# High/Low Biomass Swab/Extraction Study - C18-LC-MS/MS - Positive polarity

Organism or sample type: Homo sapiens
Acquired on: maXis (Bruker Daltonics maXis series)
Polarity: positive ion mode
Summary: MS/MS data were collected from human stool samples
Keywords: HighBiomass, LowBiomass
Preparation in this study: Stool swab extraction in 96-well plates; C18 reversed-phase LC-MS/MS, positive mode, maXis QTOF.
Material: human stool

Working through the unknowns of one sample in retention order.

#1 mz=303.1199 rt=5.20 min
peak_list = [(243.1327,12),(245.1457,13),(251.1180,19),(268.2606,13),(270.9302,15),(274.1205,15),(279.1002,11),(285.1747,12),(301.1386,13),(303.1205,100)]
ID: Tentative composition C15H20NaO5+. Another ion of the same compound would help confirm this. Some main peaks are unassigned, so the spectrum may be mixed.

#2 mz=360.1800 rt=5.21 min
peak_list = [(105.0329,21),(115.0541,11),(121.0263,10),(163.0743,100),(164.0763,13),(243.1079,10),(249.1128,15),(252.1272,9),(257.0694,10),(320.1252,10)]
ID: Tentative composition C20H26NO5+. A better scan would help confirm this.
Peak formulas, by exact mass: 105.0329 C7H5O+; 115.0541 C9H7+; 163.0743 C10H11O2+ loss of C10H15NO3; 249.1128 C14H17O4+ loss of C6H9NO

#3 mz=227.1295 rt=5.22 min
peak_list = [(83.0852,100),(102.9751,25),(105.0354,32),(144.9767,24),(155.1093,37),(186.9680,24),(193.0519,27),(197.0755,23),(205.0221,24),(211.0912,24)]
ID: Tentative composition C12H19O4+. A better scan would help confirm this. Some main peaks are unassigned, so the spectrum may be mixed.

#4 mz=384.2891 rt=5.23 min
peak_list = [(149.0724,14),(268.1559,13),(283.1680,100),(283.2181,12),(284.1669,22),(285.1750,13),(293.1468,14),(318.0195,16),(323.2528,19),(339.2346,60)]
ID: Tentative composition C25H38NO2+. A better scan would help confirm this.
Peak formulas, by exact mass: 283.1680 C19H23O2+ loss of C6H15N; 284.1669 C18H22NO2+ loss of C7H16; 339.2346 C23H31O2+ loss of C2H7N

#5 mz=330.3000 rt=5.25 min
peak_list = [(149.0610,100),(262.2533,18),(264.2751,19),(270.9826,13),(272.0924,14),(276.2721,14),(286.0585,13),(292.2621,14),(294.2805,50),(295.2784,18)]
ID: Tentative composition C19H40NO3+.

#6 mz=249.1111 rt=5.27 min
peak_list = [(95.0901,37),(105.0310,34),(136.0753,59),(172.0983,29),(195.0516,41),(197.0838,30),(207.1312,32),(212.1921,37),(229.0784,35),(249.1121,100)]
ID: Tentative composition C12H18NaO4+. A better scan would help confirm this. Some main peaks are unassigned, so the spectrum may be mixed.

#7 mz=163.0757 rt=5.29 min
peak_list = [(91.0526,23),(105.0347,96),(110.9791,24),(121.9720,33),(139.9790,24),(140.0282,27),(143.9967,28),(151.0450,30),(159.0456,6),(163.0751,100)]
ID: Ion C10H11O2+, likely [M+H]+ of C10H10O2; structure open.

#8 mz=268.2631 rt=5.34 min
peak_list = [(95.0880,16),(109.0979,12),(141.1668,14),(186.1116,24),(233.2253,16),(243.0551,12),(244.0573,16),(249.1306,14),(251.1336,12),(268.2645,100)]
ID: Tentative composition C17H34NO+. A better scan would help confirm this. Some main peaks are unassigned, so the spectrum may be mixed.

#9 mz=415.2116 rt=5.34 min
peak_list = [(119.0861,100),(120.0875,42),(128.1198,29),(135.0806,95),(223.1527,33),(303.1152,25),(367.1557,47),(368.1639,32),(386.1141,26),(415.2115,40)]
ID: [M+H]+ of C24H30O6; a weak lead is Dimethyldibenzylidene sorbitol, Cc1ccc(C2OC3COC(c4ccc(C)c(C)c4)OC3C(C(O)CO)O2)cc1C or something close to it. Some main peaks are unassigned, so the spectrum may be mixed.

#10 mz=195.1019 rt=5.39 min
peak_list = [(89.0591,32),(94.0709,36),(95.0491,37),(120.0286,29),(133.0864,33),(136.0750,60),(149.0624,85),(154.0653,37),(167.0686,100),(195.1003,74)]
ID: Tentative composition C11H15O3+.

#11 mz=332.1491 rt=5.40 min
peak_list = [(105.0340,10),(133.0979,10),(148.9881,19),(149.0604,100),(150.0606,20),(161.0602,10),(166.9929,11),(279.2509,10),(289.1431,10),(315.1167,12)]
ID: Tentative composition C18H22NO5+.
Peak formulas, by exact mass: 105.0340 C7H5O+; 149.0604 C9H9O2+ loss of C9H13NO3; 161.0602 C10H9O2+ loss of C8H13NO3; 289.1431 C17H21O4+ loss of HNCO

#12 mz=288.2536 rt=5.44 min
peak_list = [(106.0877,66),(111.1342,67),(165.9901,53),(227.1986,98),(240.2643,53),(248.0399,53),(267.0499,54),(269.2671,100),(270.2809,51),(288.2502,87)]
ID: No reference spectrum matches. No formula scored well. Small ions: 106.0877 C4H12NO2+.

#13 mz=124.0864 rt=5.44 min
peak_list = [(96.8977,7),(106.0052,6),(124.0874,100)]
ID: Ion formula C6H10N3+; adduct and structure open. A better scan would help confirm this.

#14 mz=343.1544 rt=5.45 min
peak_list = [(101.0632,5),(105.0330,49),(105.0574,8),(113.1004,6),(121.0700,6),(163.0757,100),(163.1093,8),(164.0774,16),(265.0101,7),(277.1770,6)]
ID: [M+H]+ of C20H22O5; a weak lead is Di(propylene glycol) dibenzoate, CC(COCC(C)OC(=O)c1ccccc1)OC(=O)c1ccccc1 or something close to it. A better scan would help confirm this.
Structure candidates for C20H22O5 [M+H]+, most likely first: Di(propylene glycol) dibenzoate, CC(COCC(C)OC(=O)c1ccccc1)OC(=O)c1ccccc1 (0.35); 2-(2-benzoyloxypropoxy)propyl benzoate, CC(COC(=O)c1ccccc1)OCC(C)OC(=O)c1ccccc1 (0.05); 3-(3-benzoyloxypropoxy)propyl benzoate, O=C(OCCCOCCCOC(=O)c1ccccc1)c1ccccc1 (0.05); other (0.55)
Peak formulas, by exact mass: 105.0330 C7H5O+; 163.0757 C10H11O2+ loss of C10H12O3

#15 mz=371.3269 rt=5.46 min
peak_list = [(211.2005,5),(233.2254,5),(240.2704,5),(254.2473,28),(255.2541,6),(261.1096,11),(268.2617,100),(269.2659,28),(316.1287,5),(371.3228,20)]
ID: Tentative composition C21H43N2O3+.
Peak formulas, by exact mass: 240.2704 C16H34N+ loss of C5H9NO3; 254.2473 C16H32NO+ loss of C5H11NO2; 268.2617 C17H34NO+ loss of C4H9NO2; 371.3228 precursor
